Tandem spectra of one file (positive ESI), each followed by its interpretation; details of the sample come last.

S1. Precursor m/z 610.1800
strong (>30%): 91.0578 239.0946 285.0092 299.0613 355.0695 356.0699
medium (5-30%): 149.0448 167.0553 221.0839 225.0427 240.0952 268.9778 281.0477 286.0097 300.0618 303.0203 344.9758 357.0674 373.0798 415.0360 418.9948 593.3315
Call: Reads as siloxane background ion. Estimated probability 0.95. Retention time: 6.0 min.

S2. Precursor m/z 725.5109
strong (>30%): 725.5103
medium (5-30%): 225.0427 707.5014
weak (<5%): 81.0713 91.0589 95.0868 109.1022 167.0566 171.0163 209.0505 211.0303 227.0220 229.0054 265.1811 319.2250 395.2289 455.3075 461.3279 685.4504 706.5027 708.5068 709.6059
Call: Losses from the precursor: H2O to 707.5014. Low-mass fragments fit 109.1022 C8H13+. Retention time: 6.0 min.

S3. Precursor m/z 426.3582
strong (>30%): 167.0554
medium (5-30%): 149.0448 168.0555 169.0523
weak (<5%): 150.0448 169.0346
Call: Reads as siloxane background ion. Estimated probability 0.95. Retention time: 6.0 min.

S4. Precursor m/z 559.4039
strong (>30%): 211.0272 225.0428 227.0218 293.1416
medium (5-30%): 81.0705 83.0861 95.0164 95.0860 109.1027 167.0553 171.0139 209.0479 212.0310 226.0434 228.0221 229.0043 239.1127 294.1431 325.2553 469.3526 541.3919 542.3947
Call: Low-mass fragments fit 95.0860 C7H11+, 83.0861 C6H11+, 81.0705 C6H9+. Retention time: 6.1 min.

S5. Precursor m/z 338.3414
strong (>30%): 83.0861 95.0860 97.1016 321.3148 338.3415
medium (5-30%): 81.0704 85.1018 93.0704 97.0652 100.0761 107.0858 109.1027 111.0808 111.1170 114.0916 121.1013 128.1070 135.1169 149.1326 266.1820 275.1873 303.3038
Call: Ion C22H44NO+, likely [M+H]+ of C22H43NO; structure open. Likely class: Fatty Acyls. Estimated probability 0.96. Retention time: 6.1 min.
Peaks: m/z 81.0704 C6H9+; m/z 83.0861 C6H11+; m/z 85.1018 C6H13+; m/z 93.0704 C7H9+; m/z 95.0860 C7H11+; m/z 97.0652 C6H9O+; m/z 97.1016 C7H13+; m/z 100.0761 C5H10NO+; m/z 107.0858 C8H11+; m/z 111.0808 C7H11O+; m/z 111.1170 C8H15+; m/z 114.0916 C6H12NO+; m/z 121.1013 C9H13+; m/z 128.1070 C7H14NO+; m/z 135.1169 C10H15+; m/z 149.1326 C11H17+ loss of C11H27NO; m/z 303.3038 C22H39+ loss of H2O + NH3; m/z 321.3148 C22H41O+ loss of NH3; m/z 338.3415 C22H44NO+ (precursor)

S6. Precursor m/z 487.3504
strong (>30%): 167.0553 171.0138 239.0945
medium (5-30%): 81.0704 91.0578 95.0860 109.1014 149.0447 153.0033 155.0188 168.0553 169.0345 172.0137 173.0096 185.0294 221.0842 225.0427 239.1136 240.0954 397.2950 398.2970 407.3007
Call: Low-mass fragments fit 168.0553 C10H6N3+, 109.1014 C8H13+, 95.0860 C7H11+, 81.0704 C6H9+. Retention time: 6.1 min.

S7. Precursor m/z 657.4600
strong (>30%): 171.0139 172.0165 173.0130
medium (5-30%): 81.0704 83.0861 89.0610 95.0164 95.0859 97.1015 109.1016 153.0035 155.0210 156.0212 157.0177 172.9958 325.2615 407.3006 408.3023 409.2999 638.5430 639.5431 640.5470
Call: Low-mass fragments fit 109.1016 C8H13+, 97.1015 C7H13+, 95.0859 C7H11+, 83.0861 C6H11+, 81.0704 C6H9+. Retention time: 6.1 min.

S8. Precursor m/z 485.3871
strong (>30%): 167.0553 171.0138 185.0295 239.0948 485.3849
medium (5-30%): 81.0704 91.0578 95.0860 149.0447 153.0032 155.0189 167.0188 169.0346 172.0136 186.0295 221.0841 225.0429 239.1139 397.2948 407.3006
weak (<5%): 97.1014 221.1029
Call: Low-mass fragments fit 95.0860 C7H11+, 81.0704 C6H9+. Retention time: 6.1 min.

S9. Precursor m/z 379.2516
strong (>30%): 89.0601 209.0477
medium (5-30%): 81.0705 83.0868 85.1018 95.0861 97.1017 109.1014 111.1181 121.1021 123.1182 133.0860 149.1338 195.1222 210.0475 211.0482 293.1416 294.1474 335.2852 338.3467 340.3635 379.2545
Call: Ranked ion formulas (unconfirmed): C19H39O5S+ (64% of fragment height). Top candidate: [M+H]+ of C19H38O5S. If C19H39O5S+: fragment formulas: 293.1416 C13H25O5S+, 209.0477 C7H13O5S+, 195.1222 C8H19O5+, 121.1021 C9H13+, 109.1014 C8H13+, 97.1017 C7H13+, 95.0861 C7H11+, 85.1018 C6H13+, 81.0705 C6H9+. Retention time: 6.1 min.

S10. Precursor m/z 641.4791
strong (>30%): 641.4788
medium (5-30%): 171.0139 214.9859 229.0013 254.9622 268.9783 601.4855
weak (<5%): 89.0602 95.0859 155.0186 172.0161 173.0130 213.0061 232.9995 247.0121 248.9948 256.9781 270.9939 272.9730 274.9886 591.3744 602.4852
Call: Low-mass fragments fit 95.0859 C7H11+, 89.0602 C4H9O2+. Retention time: 6.1 min.

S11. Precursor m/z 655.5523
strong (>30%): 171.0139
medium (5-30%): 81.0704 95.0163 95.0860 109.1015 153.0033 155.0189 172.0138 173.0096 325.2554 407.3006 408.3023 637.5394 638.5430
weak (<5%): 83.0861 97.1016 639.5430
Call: Low-mass fragments fit 109.1015 C8H13+, 95.0860 C7H11+, 81.0704 C6H9+. Retention time: 6.1 min.

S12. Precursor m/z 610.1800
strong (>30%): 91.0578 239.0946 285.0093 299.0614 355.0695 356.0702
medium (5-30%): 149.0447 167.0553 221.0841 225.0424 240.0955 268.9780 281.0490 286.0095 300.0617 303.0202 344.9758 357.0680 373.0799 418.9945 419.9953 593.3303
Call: Reads as siloxane background ion. Estimated probability 0.95. Retention time: 6.1 min.

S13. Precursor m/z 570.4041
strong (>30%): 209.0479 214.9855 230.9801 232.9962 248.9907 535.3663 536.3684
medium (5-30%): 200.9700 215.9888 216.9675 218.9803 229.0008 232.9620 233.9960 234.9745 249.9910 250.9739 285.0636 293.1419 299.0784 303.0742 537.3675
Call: Losses from the precursor: H2O + NH3 to 535.3663. Retention time: 6.1 min.

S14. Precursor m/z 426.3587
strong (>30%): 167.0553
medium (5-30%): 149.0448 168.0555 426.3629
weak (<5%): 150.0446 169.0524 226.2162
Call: Reads as siloxane background ion. Estimated probability 0.95. Retention time: 6.1 min.

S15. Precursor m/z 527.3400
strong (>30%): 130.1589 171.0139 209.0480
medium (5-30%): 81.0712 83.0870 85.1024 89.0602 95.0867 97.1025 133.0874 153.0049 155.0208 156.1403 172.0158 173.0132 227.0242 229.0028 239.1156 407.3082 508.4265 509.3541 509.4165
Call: Low-mass fragments fit 130.1589 C8H20N+, 89.0602 C4H9O2+. Commonly read as 89.0602 (polyethylene glycol unit), though other structures fit. Retention time: 6.1 min.

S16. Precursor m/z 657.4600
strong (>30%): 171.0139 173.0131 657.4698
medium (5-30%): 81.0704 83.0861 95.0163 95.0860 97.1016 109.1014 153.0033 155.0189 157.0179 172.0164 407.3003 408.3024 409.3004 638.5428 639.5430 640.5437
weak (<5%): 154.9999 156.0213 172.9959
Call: Low-mass fragments fit 109.1014 C8H13+, 97.1016 C7H13+, 95.0860 C7H11+, 83.0861 C6H11+, 81.0704 C6H9+. Retention time: 6.2 min.

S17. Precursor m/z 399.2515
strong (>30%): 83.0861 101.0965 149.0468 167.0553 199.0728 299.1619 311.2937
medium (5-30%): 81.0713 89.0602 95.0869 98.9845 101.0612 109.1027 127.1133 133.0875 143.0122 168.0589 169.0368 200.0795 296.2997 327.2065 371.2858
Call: Likely Tri(butoxyethyl)phosphate, CCCCOCCOP(=O)(OCCOCCCC)OCCOCCCC or a close isomer (C18H39O7P, [M+H]+). Retention time: 6.2 min.

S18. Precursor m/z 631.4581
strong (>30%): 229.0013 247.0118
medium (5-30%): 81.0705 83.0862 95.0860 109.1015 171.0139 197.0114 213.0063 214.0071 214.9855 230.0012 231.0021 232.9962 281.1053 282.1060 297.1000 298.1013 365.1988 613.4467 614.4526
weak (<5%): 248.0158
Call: Losses from the precursor: H2O to 613.4467. Low-mass fragments fit 109.1015 C8H13+, 95.0860 C7H11+, 83.0862 C6H11+, 81.0705 C6H9+. Retention time: 6.2 min.

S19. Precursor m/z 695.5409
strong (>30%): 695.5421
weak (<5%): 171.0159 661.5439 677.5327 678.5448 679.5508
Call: Reads as inorganic or metal-containing ion. Estimated probability 0.65. Retention time: 6.2 min.

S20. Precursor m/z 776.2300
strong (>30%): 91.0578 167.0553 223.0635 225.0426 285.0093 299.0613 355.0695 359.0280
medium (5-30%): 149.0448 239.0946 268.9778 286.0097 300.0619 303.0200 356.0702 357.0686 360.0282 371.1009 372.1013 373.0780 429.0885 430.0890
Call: Reads as siloxane background ion. Estimated probability 0.95. Retention time: 6.2 min.

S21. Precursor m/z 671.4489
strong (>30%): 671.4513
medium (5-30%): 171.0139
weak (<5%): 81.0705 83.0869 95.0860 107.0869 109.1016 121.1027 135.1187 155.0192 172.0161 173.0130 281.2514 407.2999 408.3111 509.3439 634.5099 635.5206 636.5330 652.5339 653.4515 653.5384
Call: Low-mass fragments fit 109.1016 C8H13+, 95.0860 C7H11+, 81.0705 C6H9+. Retention time: 6.2 min.

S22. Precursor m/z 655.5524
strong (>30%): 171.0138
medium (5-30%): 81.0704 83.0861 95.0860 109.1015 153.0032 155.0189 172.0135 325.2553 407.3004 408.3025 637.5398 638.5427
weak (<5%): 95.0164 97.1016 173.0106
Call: Low-mass fragments fit 109.1015 C8H13+, 95.0860 C7H11+, 83.0861 C6H11+, 81.0704 C6H9+. Retention time: 6.2 min.

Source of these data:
Mass spectrometer: Q Exactive
Sample: run type: blank
Data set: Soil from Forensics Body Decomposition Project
